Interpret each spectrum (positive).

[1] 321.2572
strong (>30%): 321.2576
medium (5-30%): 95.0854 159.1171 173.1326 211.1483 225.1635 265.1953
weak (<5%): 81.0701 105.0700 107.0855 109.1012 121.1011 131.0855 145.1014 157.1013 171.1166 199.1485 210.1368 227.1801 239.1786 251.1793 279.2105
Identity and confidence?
Ion formula probably C24H33+. A better scan would help confirm this. (p = 0.85). Eluted at 5.6 min.
Peak assignments: m/z 81.0701 C6H9+; m/z 95.0854 C7H11+; m/z 105.0700 C8H9+; m/z 107.0855 C8H11+; m/z 109.1012 C8H13+; m/z 121.1011 C9H13+; m/z 131.0855 C10H11+; m/z 145.1014 C11H13+; m/z 157.1013 C12H13+; m/z 159.1171 C12H15+; m/z 171.1166 C13H15+; m/z 173.1326 C13H17+; m/z 199.1485 C15H19+; m/z 211.1483 C16H19+; m/z 225.1635 C17H21+ loss of C7H12; m/z 227.1801 C17H23+ loss of C7H10; m/z 239.1786 C18H23+ loss of C6H10; m/z 251.1793 C19H23+ loss of C5H10; m/z 265.1953 C20H25+ loss of C4H8; m/z 279.2105 C21H27+ loss of C3H6; m/z 321.2576 C24H33+ (precursor)
Structure candidates for C24H36O2 [M+H-2H2O]+, most likely first: CC12CCC(O)CC1=CC(O)C1C2CCC2(C)C(C3=CCCC3)CCC12, p=0.26; CC#CC(C)(O)C1CCC2C3CC=C4CC(O)CCC4(C)C3CCC21C, p=0.05; CC12CCC(C3=CCCC3)CC1=CC(O)C1C2CCC2(C)C(O)CCC12, p=0.05; C=CCC1(O)CC2C3CC=C4CC(O)CCC4(C)C3CCC2(C)C1=CC, p=0.03; something else, p=0.61

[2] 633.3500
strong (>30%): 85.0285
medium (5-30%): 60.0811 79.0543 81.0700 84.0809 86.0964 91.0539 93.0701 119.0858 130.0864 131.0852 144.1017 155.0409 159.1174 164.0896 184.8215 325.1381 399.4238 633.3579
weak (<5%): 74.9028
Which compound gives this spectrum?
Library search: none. No formula scored well. Low-mass fragments fit 159.1174 C12H15+, 144.1017 C7H14NO2+, 131.0852 C10H11+, 130.0864 C6H12NO2+, 119.0858 C9H11+, 93.0701 C7H9+, 91.0539 C7H7+, 86.0964 C5H12N+, 85.0285 C4H5O2+, 84.0809 C5H10N+, 81.0700 C6H9+, 79.0543 C6H7+, 60.0811 C3H10N+. Commonly read as 85.0285 (the acylcarnitine marker), though other structures fit. Eluted at 5.6 min.

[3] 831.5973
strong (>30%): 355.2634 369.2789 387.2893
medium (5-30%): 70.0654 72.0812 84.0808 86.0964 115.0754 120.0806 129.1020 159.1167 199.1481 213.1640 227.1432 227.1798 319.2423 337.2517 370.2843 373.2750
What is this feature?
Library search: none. No formula scored well. Low-mass fragments fit 159.1167 C12H15+, 120.0806 C8H10N+, 115.0754 C6H11O2+, 86.0964 C5H12N+, 84.0808 C5H10N+, 72.0812 C4H10N+, 70.0654 C4H8N+. Commonly read as 86.0964 (leucine or isoleucine immonium), though other structures fit. Eluted at 5.6 min.

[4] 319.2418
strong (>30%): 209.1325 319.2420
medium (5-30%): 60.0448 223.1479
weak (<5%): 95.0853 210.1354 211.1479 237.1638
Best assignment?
Ion formula probably C24H31+. The call may need more than this one scan. (p = 0.55). Eluted at 5.6 min.
Peak assignments: m/z 95.0853 C7H11+; m/z 209.1325 C16H17+; m/z 211.1479 C16H19+; m/z 223.1479 C17H19+ loss of C7H12; m/z 237.1638 C18H21+ loss of C6H10; m/z 319.2420 C24H31+ (precursor)

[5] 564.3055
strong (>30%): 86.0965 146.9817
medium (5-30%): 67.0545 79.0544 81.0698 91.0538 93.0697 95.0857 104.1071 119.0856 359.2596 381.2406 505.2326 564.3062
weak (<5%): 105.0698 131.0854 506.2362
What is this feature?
Probably LPC 20:5, C28H48NO7P, as [M+Na]+. (p = 0.81). Eluted at 5.6 min.
Peak assignments: m/z 67.0545 C5H7+; m/z 79.0544 C6H7+; m/z 81.0698 C6H9+; m/z 86.0965 C5H12N+; m/z 91.0538 C7H7+; m/z 93.0697 C7H9+; m/z 95.0857 C7H11+; m/z 104.1071 C5H14NO+; m/z 105.0698 C8H9+; m/z 119.0856 C9H11+; m/z 131.0854 C10H11+; m/z 146.9817 C2H5NaO4P+; m/z 359.2596 C23H35O3+; m/z 505.2326 C25H39NaO7P+ loss of C3H9N; m/z 564.3062 C28H48NNaO7P+ (precursor)

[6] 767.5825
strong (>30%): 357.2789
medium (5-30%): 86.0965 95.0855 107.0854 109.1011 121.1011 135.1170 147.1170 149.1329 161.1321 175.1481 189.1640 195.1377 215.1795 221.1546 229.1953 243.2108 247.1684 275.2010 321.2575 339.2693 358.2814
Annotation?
Tentatively CC(CCC(=O)OC1CCC2(C)C(CCC3C2CC(O)C2(C)C(C(C)CCC(=O)O)CCC32)C1)C1CCC2C3CCC4CC(O)CCC4(C)C3CC(O)C12C or a related isomer (C48H78O7, [M+H]+). (p = 0.51). Eluted at 5.6 min.
Peak assignments: m/z 95.0855 C7H11+; m/z 107.0854 C8H11+; m/z 109.1011 C8H13+; m/z 121.1011 C9H13+; m/z 135.1170 C10H15+; m/z 147.1170 C11H15+; m/z 149.1329 C11H17+; m/z 161.1321 C12H17+; m/z 175.1481 C13H19+; m/z 189.1640 C14H21+; m/z 195.1377 C12H19O2+; m/z 215.1795 C16H23+; m/z 221.1546 C14H21O2+; m/z 229.1953 C17H25+; m/z 243.2108 C18H27+; m/z 247.1684 C16H23O2+; m/z 275.2010 C18H27O2+; m/z 321.2575 C24H33+; m/z 339.2693 C24H35O+; m/z 357.2789 C24H37O2+

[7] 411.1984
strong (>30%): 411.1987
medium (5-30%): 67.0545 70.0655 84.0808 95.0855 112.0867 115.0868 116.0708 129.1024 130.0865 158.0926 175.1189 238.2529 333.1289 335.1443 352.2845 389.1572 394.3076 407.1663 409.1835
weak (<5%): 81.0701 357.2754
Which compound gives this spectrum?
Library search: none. No formula scored well. Low-mass fragments fit 158.0926 C6H12N3O2+, 130.0865 C6H12NO2+, 116.0708 C5H10NO2+, 115.0868 C5H11N2O+, 112.0867 C5H10N3+, 95.0855 C7H11+, 84.0808 C5H10N+, 81.0701 C6H9+, 70.0655 C4H8N+, 67.0545 C5H7+. Commonly read as 84.0808 (lysine or pipecolate immonium), 70.0655 (proline immonium), though other structures fit. Eluted at 5.6 min.

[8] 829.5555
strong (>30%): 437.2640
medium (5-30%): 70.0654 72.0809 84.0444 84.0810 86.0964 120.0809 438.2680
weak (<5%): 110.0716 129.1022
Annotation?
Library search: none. No formula scored well. Low-mass fragments fit 120.0809 C8H10N+, 86.0964 C5H12N+, 84.0810 C5H10N+, 84.0444 C4H6NO+, 72.0809 C4H10N+, 70.0654 C4H8N+. Eluted at 5.6 min.

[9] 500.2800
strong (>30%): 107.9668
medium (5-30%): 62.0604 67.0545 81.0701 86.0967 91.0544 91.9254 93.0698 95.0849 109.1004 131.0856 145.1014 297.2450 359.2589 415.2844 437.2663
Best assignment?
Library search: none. No formula scored well. Low-mass fragments fit 145.1014 C11H13+, 131.0856 C10H11+, 95.0849 C7H11+, 93.0698 C7H9+, 91.0544 C7H7+, 86.0967 C5H12N+, 81.0701 C6H9+, 67.0545 C5H7+, 62.0604 C2H8NO+. Eluted at 5.7 min.

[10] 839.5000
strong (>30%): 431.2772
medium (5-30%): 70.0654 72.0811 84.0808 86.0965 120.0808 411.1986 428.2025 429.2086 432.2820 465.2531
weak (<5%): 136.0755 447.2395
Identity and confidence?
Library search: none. No formula scored well. Low-mass fragments fit 120.0808 C8H10N+, 86.0965 C5H12N+, 84.0808 C5H10N+, 72.0811 C4H10N+, 70.0654 C4H8N+. Eluted at 5.7 min.

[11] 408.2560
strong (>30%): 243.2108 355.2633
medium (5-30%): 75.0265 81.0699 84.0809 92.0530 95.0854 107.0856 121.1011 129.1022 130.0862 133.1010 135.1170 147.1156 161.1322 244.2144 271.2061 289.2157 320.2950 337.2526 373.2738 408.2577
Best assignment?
Ion formula probably C23H38NO3S+. (p = 0.57). Eluted at 5.7 min.
Peak assignments: m/z 75.0265 C3H7S+; m/z 81.0699 C6H9+; m/z 84.0809 C5H10N+; m/z 92.0530 C3H10NS+; m/z 95.0854 C7H11+; m/z 107.0856 C8H11+; m/z 121.1011 C9H13+; m/z 130.0862 C6H12NO2+; m/z 133.1010 C10H13+; m/z 135.1170 C10H15+; m/z 161.1322 C12H17+; m/z 243.2108 C18H27+; m/z 271.2061 C19H27O+; m/z 289.2157 C19H29O2+; m/z 320.2950 C21H38NO+ loss of C2O2S; m/z 408.2577 C23H38NO3S+ (precursor)
Structure candidates for C23H37NO3S [M+H]+, most likely first: CSCCNC(=O)C1CC23CCC4C(C)(C(=O)O)CCCC4(C)C2CCC1C3 (in silico), p=0.11; something else, p=0.89

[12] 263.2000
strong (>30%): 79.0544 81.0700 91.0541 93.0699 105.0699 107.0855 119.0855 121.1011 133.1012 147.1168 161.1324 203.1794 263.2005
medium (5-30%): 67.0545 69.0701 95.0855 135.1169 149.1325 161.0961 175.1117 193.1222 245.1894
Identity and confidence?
A weak lead: FA 17:3;O, C17H28O3, [M+H-H2O]+. (p = 0.69). Eluted at 5.7 min.
Peak assignments: m/z 67.0545 C5H7+; m/z 69.0701 C5H9+; m/z 79.0544 C6H7+; m/z 81.0700 C6H9+; m/z 91.0541 C7H7+; m/z 93.0699 C7H9+; m/z 95.0855 C7H11+; m/z 105.0699 C8H9+; m/z 107.0855 C8H11+; m/z 119.0855 C9H11+; m/z 121.1011 C9H13+; m/z 133.1012 C10H13+; m/z 135.1169 C10H15+; m/z 147.1168 C11H15+; m/z 149.1325 C11H17+; m/z 161.0961 C11H13O+; m/z 161.1324 C12H17+; m/z 175.1117 C12H15O+ loss of C5H12O; m/z 193.1222 C12H17O2+ loss of C5H10; m/z 203.1794 C15H23+ loss of C2H4O2; m/z 245.1894 C17H25O+ loss of H2O; m/z 263.2005 C17H27O2+ (precursor)

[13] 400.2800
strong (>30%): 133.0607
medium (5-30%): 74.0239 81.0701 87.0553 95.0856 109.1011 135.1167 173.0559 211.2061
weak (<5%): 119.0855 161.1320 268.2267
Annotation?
Tentatively CCCCCCCCCCCCCC(=O)NCC(=O)NC(CC(N)=O)C(=O)O or a related isomer (C20H37N3O5, [M+H]+). Class: Carboxylic acids and derivatives. (p = 0.67). Eluted at 5.7 min.
Peak assignments: m/z 74.0239 C2H4NO2+; m/z 81.0701 C6H9+; m/z 87.0553 C3H7N2O+; m/z 95.0856 C7H11+; m/z 109.1011 C8H13+; m/z 119.0855 C9H11+; m/z 133.0607 C4H9N2O3+; m/z 135.1167 C10H15+; m/z 161.1320 C12H17+; m/z 173.0559 C6H9N2O4+; m/z 211.2061 C14H27O+; m/z 268.2267 C16H30NO2+
Structure candidates for C20H37N3O5 [M+H]+, most likely first: CCCCCCCCCCCCCC(=O)NCC(=O)NC(CC(N)=O)C(=O)O, p=0.67; something else, p=0.33

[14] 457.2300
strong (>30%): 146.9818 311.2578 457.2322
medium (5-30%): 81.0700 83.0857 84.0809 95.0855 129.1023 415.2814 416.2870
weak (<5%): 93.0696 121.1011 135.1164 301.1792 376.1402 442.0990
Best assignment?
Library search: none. No formula scored well. Low-mass fragments fit 121.1011 C9H13+, 95.0855 C7H11+, 93.0696 C7H9+, 84.0809 C5H10N+, 83.0857 C6H11+, 81.0700 C6H9+. Commonly read as 84.0809 (lysine or pipecolate immonium), though other structures fit. Eluted at 5.7 min.

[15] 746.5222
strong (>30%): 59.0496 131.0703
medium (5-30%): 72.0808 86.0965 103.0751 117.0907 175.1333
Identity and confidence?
Ion formula probably C36H76NO14+. (p = 0.78). Eluted at 5.8 min.
Peak assignments: m/z 59.0496 C3H7O+; m/z 103.0751 C5H11O2+; m/z 117.0907 C6H13O2+; m/z 131.0703 C6H11O3+; m/z 175.1333 C9H19O3+

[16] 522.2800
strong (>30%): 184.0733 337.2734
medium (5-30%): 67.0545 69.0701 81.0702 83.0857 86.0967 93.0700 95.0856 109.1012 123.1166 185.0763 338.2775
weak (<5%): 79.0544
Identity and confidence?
A weak lead: LPS 18:2, C24H44NO9P, [M+H]+. (p = 0.52). Eluted at 5.8 min.
Peak assignments: m/z 67.0545 C5H7+; m/z 69.0701 C5H9+; m/z 79.0544 C6H7+; m/z 81.0702 C6H9+; m/z 83.0857 C6H11+; m/z 86.0967 C5H12N+; m/z 93.0700 C7H9+; m/z 95.0856 C7H11+; m/z 109.1012 C8H13+; m/z 123.1166 C9H15+; m/z 184.0733 C5H15NO4P+; m/z 337.2734 C21H37O3+

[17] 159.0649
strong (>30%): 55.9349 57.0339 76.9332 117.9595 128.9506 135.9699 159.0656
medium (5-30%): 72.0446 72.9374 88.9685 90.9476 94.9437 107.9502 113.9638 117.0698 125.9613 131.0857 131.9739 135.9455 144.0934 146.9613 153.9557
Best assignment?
Ion C7H11O4+, likely [M+H]+ of C7H10O4; structure open. Some main peaks are unassigned, so the spectrum may be mixed. Eluted at 5.8 min.

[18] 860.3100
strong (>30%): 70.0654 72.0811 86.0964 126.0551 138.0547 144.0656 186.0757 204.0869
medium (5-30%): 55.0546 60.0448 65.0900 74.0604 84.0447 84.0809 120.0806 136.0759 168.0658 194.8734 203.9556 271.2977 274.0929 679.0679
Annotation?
Ion C33H54N3O23+, likely [M+H-H2O]+ of C33H55N3O24; structure open. A better scan would help confirm this. (p = 0.71). Eluted at 5.8 min.
Peak assignments: m/z 55.0546 C4H7+; m/z 60.0448 C2H6NO+; m/z 70.0654 C4H8N+; m/z 72.0811 C4H10N+; m/z 74.0604 C3H8NO+; m/z 84.0447 C4H6NO+; m/z 84.0809 C5H10N+; m/z 86.0964 C5H12N+; m/z 120.0806 C8H10N+; m/z 126.0551 C6H8NO2+; m/z 136.0759 C8H10NO+; m/z 138.0547 C7H8NO2+; m/z 144.0656 C6H10NO3+; m/z 168.0658 C8H10NO3+; m/z 186.0757 C8H12NO4+; m/z 204.0869 C8H14NO5+; m/z 274.0929 C11H16NO7+

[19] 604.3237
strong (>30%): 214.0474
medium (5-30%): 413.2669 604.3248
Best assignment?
Ion C34H47NNaO7+, likely [M+Na]+ of C34H47NO7; structure open. (p = 0.82). Eluted at 5.8 min.
Peak assignments: m/z 214.0474 C10H9NNaO3+; m/z 604.3248 C34H47NNaO7+ (precursor)
Structure candidates for C34H47NO7 [M+Na]+, most likely first: CC(CCC(=O)O)C1CCC2C3C(O)CC4CC(OC(=O)CC5C(=O)Nc6ccccc65)CCC4(C)C3CC(O)C12C (in silico), p=0.17; something else, p=0.83

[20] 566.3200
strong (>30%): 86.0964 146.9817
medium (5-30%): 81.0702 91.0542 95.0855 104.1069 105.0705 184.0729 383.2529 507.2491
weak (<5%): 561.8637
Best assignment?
Ion C28H50NNaO7P+, likely [M+Na]+ of C28H50NO7P; structure open. Class: Glycerophospholipids. (p = 0.95). Eluted at 5.8 min.
Peak assignments: m/z 81.0702 C6H9+; m/z 86.0964 C5H12N+; m/z 91.0542 C7H7+; m/z 95.0855 C7H11+; m/z 104.1069 C5H14NO+; m/z 105.0705 C8H9+; m/z 146.9817 C2H5NaO4P+; m/z 507.2491 C25H41NaO7P+ loss of C3H9N

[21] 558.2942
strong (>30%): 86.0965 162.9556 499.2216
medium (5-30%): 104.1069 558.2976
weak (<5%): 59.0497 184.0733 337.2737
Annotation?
Probably LPC 18:2, C26H50NO7P, as [M+K]+. (p = 0.80). Eluted at 5.8 min.
Peak assignments: m/z 59.0497 C3H7O+; m/z 86.0965 C5H12N+; m/z 104.1069 C5H14NO+; m/z 162.9556 C2H5KO4P+; m/z 337.2737 C21H37O3+; m/z 499.2216 C23H41KO7P+ loss of C3H9N; m/z 558.2976 C26H50KNO7P+ (precursor)

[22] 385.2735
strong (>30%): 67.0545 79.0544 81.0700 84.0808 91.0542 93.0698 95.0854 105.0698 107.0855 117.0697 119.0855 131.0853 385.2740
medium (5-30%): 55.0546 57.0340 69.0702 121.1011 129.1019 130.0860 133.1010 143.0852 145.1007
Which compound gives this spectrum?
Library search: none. No formula scored well. Low-mass fragments fit 145.1007 C11H13+, 143.0852 C11H11+, 133.1010 C10H13+, 131.0853 C10H11+, 121.1011 C9H13+, 119.0855 C9H11+, 117.0697 C9H9+, 107.0855 C8H11+, 105.0698 C8H9+, 95.0854 C7H11+, 93.0698 C7H9+, 91.0542 C7H7+, 84.0808 C5H10N+, 81.0700 C6H9+, 79.0544 C6H7+, 69.0702 C5H9+, 67.0545 C5H7+, 57.0340 C3H5O+, 55.0546 C4H7+. Commonly read as 91.0542 (benzyl or tropylium), 84.0808 (lysine or pipecolate immonium), though other structures fit. Eluted at 5.8 min.

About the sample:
Species: Mus musculus
Instrument: Q Exactive
Study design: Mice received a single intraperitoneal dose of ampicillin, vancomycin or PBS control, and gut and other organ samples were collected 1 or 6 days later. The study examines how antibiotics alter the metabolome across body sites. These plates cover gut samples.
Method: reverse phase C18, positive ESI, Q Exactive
Extract: methanol-water (1:1)
Material: jejunum
Title: ABX 3D Mouse Plates 1-16
